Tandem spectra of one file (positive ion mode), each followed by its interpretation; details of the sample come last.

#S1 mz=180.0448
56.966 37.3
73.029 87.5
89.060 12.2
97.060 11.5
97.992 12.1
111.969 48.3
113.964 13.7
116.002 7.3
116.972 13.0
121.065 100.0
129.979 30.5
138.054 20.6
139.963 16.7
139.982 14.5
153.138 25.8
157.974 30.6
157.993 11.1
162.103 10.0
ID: Small ions: 89.060 C4H9O2+, 73.029 C3H5O2+. Retention 255 s.

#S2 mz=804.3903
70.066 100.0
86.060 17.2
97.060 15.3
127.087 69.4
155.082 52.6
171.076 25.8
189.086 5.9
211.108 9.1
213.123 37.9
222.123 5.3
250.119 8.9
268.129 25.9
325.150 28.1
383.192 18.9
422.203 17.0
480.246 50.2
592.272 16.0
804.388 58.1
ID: Small ions: 171.076 C7H11N2O3+, 86.060 C4H8NO+, 70.066 C4H8N+. Commonly read as 70.066 (proline immonium), though other structures fit. Retention 256 s.

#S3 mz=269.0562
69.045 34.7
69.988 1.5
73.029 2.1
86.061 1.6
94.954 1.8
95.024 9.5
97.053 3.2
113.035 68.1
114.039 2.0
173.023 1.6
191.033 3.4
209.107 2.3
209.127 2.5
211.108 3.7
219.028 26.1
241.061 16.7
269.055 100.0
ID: Precursor loses CO to 241.061. Small ions: 113.035 C4H5N2O2+, 95.024 C4H3N2O+, 69.045 C3H5N2+. Retention 257 s.

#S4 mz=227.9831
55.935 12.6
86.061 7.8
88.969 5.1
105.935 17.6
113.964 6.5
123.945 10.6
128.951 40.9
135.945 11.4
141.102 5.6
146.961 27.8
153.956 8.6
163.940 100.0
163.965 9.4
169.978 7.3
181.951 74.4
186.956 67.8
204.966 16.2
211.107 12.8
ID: Likely inorganic or metal-containing ion. Estimated probability 0.80. Retention 257 s.

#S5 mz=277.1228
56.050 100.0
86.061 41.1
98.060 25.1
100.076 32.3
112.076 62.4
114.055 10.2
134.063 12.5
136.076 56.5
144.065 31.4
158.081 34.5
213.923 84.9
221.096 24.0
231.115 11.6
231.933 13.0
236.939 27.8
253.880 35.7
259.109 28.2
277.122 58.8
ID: Small ions: 158.081 C7H12NO3+, 144.065 C6H10NO3+, 114.055 C5H8NO2+, 112.076 C6H10NO+, 100.076 C5H10NO+, 98.060 C5H8NO+, 86.061 C4H8NO+, 56.050 C3H6N+. Retention 258 s.

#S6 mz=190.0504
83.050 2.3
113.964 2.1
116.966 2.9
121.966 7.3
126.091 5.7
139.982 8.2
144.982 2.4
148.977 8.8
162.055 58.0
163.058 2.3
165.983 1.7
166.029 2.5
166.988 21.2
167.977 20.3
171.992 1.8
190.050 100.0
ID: Likely Kynurenic acid, O=C(O)c1cc(=O)c2ccccc2[nH]1 (C10H7NO3, [M+H]+). Retention 259 s.

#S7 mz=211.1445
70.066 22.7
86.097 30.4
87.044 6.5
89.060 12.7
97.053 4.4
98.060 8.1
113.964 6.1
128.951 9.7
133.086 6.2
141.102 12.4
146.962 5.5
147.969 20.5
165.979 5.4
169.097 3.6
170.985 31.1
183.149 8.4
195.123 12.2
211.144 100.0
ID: Likely formula C11H18N2O2 ([M+H]+, ion C11H19N2O2+). Class: Carboxylic acids and derivatives. Estimated probability 0.98. Retention 259 s.
Assigned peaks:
- 70.066 C4H8N+
- 86.097 C5H12N+
- 87.044 C4H7O2+
- 98.060 C5H8NO+
- 141.102 C7H13N2O+ (C4H6O lost)
- 169.097 C8H13N2O2+ (C3H6 lost)
- 183.149 C10H19N2O+ (CO lost)
- 211.144 precursor

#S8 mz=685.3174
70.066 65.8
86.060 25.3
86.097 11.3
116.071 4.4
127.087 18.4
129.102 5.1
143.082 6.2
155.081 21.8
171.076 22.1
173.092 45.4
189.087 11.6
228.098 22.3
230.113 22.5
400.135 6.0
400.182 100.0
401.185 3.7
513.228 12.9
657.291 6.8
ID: Small ions: 173.092 C7H13N2O3+, 171.076 C7H11N2O3+, 129.102 C6H13N2O+, 127.087 C6H11N2O+, 86.097 C5H12N+, 86.060 C4H8NO+, 70.066 C4H8N+. Commonly read as 70.066 (proline immonium), though other structures fit. Retention 261 s.

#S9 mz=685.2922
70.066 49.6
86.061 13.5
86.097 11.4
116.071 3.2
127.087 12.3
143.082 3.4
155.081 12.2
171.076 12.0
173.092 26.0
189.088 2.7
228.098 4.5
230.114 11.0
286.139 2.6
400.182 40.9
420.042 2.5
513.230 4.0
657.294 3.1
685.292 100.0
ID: Small ions: 173.092 C7H13N2O3+, 171.076 C7H11N2O3+, 143.082 C6H11N2O2+, 127.087 C6H11N2O+, 116.071 C5H10NO2+, 86.097 C5H12N+, 86.061 C4H8NO+, 70.066 C4H8N+. Commonly read as 86.097 (leucine or isoleucine immonium), 70.066 (proline immonium), though other structures fit. Retention 262 s.

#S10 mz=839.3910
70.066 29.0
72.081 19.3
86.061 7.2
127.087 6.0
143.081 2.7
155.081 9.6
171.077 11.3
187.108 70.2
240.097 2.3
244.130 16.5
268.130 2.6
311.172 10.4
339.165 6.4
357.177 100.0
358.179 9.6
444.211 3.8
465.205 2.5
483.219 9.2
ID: Small ions: 127.087 C6H11N2O+, 86.061 C4H8NO+, 72.081 C4H10N+, 70.066 C4H8N+. Commonly read as 70.066 (proline immonium), though other structures fit. Retention 262 s.

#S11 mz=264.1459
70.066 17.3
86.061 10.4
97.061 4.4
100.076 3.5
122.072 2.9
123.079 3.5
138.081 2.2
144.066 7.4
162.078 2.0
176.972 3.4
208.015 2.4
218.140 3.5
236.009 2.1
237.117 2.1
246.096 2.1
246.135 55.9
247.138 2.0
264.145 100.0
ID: Precursor loses H2O to 246.135. Small ions: 144.066 C6H10NO3+, 100.076 C5H10NO+, 86.061 C4H8NO+, 70.066 C4H8N+. Commonly read as 70.066 (proline immonium), though other structures fit. Retention 262 s.

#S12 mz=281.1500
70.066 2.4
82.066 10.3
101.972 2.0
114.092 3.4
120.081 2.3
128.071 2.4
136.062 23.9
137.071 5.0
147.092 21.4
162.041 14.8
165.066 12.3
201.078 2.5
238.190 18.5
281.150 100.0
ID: Best ion formula, uncertain: C14H21N2O4+. The call may need more than this one scan. Estimated probability 0.55. Retention 262 s.
Structure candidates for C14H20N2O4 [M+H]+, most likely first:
- COc1cc(C=CC(=O)NCC(O)CCN)ccc1O 0.16
- COc1cc(C=CC(O)=NCCC(O)CN)ccc1O 0.05
- something else 0.79
Assigned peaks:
- 70.066 C4H8N+
- 82.066 C5H8N+
- 114.092 C6H12NO+
- 120.081 C8H10N+
- 128.071 C6H10NO2+
- 137.071 C7H9N2O+
- 147.092 C9H11N2+
- 165.066 C8H9N2O2+
- 201.078 C12H11NO2+•
- 281.150 precursor

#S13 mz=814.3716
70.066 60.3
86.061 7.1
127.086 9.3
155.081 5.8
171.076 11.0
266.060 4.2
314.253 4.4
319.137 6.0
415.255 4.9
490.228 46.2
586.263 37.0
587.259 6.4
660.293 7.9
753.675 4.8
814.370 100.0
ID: Small ions: 171.076 C7H11N2O3+, 86.061 C4H8NO+, 70.066 C4H8N+. Commonly read as 70.066 (proline immonium), though other structures fit. Retention 263 s.

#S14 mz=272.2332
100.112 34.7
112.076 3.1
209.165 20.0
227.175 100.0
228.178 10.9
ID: Ranked ion formulas (unconfirmed): C14H30N3O2+ (score 0.70, explains 88%). The first would be C14H29N3O2 as [M+H]+. If C14H30N3O2+: assigned ions: 227.175 C12H23N2O2+, 209.165 C12H21N2O+, 100.112 C6H14N+. Precursor loses C2H7N to 227.175. Retention 268 s.

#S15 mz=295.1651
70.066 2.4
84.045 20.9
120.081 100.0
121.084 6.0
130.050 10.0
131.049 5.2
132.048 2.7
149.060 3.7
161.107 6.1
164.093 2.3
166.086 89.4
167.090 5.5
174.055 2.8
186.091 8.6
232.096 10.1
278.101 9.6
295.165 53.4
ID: Likely formula C15H22N2O4 ([M+H]+, ion C15H23N2O4+). Class: Carboxylic acids and derivatives. Estimated probability 0.74. Retention 268 s.
Assigned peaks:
- 84.045 C4H6NO+
- 120.081 C8H10N+
- 130.050 C5H8NO3+
- 131.049 C9H7O+
- 161.107 C10H13N2+
- 166.086 C9H12NO2+
- 186.091 C12H12NO+
- 232.096 C13H14NO3+ (C2H9NO lost)
- 295.165 precursor

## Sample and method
The study covers: Maribacter ulvicola strain DSM 15366, Algoriphagus sp. PR1, Zobellia uliginosa, Labrenzia sp. 011
Extract: SPE with methanol steps (20, 50, 100%)
Medium: marine broth
Study: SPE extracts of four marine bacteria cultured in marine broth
Tags: Marine bacteria
